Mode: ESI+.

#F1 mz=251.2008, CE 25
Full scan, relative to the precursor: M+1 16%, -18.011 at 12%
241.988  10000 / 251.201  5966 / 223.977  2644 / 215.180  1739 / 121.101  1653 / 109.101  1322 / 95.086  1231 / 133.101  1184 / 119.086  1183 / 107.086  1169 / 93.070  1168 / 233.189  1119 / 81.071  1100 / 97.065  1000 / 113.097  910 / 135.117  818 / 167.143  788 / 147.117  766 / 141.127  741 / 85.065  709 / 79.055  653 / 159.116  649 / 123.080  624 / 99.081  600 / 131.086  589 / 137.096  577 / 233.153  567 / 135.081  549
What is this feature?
Composition C16H27O2+; not identified further. RT = 852 s

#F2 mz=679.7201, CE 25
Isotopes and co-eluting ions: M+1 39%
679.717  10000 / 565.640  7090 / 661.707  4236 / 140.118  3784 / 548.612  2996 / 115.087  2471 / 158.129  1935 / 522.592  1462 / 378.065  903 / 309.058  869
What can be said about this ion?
Likely inorganic or metal-containing ion. RT = 851 s

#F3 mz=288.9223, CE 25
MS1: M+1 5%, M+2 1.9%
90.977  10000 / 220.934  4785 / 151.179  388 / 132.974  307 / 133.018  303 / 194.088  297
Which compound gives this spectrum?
Likely inorganic or metal-containing ion. RT = 856 s

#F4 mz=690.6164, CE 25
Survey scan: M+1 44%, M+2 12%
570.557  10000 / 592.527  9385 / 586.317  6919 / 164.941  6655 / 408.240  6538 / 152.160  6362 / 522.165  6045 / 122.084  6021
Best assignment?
Composition C42H85KNO3+; not identified further. Another ion of the same compound would help confirm this. Much of the strong signal is not assigned to this ion. RT = 864 s

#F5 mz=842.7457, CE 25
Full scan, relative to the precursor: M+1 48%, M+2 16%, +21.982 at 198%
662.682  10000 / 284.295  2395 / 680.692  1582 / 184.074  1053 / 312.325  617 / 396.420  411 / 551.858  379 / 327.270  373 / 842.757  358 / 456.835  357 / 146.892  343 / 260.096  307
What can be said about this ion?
Composition C50H100NO8+; not identified further. RT = 862 s

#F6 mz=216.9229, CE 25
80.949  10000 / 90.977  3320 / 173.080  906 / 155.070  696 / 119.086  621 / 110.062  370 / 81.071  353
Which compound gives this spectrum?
Probably not a sample metabolite as such: salt cluster ion, C2O2ClF3Na3+. RT = 849 s

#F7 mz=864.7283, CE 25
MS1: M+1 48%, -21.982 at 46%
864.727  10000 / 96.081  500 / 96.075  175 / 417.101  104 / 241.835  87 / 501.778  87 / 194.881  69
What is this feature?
Composition C50H99NNaO8+; not identified further. Another ion of the same compound would help confirm this. RT = 859 s

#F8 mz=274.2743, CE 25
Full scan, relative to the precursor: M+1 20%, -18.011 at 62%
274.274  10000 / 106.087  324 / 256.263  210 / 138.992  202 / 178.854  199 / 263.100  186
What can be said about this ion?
Composition C16H36NO2+; not identified further. RT = 849 s

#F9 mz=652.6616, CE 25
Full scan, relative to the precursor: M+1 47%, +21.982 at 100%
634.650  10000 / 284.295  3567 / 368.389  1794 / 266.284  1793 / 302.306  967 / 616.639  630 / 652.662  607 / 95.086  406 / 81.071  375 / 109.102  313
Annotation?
Composition C42H86NO3+; not identified further. RT = 860 s

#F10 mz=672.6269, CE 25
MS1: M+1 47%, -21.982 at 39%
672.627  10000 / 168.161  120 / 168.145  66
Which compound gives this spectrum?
Composition C42H83NNaO3+; not identified further. Another ion of the same compound would help confirm this. RT = 848 s

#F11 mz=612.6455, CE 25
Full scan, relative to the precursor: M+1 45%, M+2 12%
612.645  10000 (C43H82N+ (precursor)) / 91.055  485 (C7H7+) / 520.582  395 / 153.165  119 (C11H21+) / 153.151  53
What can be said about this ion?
C43H82N+; most likely C43H82N as [M]+. No structure assigned. Class: Benzene and substituted derivatives. RT = 862 s.
Possible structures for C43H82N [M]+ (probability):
- 6% benzyl(tridodecyl)azanium, CCCCCCCCCCCC[N+](CCCCCCCCCCCC)(CCCCCCCCCCCC)Cc1ccccc1
- 5% CCCCCCCCCCCCCCCCCC[N+](C)(CCCCCCCCCCCCCCCCC)Cc1ccccc1 (in silico)
- 3% CCCCCCCCCCCCCCCCCCCCCCCCCCCCCCCCCC[N+](C)(C)Cc1ccccc1 (in silico)
- 86% none of these

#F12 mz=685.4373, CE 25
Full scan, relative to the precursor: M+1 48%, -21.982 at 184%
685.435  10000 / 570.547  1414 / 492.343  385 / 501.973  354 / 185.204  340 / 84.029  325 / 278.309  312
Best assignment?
Composition C42H63NaO4P+; not identified further. Another ion of the same compound would help confirm this. RT = 859 s

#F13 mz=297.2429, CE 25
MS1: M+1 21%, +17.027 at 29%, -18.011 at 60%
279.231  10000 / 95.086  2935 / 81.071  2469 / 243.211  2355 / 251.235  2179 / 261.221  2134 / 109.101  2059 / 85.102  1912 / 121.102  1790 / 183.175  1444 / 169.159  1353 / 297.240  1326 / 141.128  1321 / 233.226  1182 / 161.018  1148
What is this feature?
Composition C18H33O3+; not identified further. RT = 859 s

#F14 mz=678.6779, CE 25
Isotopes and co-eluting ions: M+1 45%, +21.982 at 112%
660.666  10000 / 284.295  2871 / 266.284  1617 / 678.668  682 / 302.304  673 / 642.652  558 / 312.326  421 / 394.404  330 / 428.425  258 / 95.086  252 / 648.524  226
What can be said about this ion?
Composition C44H88NO3+; not identified further. RT = 857 s

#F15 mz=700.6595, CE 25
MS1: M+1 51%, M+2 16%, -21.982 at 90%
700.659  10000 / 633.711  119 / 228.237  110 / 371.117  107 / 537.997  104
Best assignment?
Composition C44H87NNaO3+; not identified further. Another ion of the same compound would help confirm this. RT = 857 s

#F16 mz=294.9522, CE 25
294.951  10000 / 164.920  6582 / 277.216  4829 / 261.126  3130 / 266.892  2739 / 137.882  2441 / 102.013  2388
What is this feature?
Likely inorganic or metal-containing ion. The spectrum may be mixed. RT = 852 s

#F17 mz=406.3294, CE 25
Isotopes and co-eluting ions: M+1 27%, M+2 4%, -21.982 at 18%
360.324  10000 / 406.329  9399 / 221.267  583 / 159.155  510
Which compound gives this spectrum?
Tentative composition C23H45NNaO3+. RT = 865 s

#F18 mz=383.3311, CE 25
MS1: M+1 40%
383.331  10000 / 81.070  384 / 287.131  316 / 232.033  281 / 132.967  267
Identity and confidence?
Tentative composition C27H43O+. RT = 865 s

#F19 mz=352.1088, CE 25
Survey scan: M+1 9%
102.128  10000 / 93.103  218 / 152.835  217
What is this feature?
Small ions: 102.128 C6H16N+. Candidate ion formulas, none certain: C9H22NO13+ (score 0.66, explains 64%). RT = 855 s

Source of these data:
Species: Homo sapiens
Instrument: Thermo Q Exactive Orbitrap
Extract: methanol-chloroform lipid extraction
Medium: DMEM with 10% fetal bovine serum
Method: positive ion mode
Genotype: STBD1 knockdown (shSTBD1)
Strain: RCC4
Material: renal cancer cells
Title: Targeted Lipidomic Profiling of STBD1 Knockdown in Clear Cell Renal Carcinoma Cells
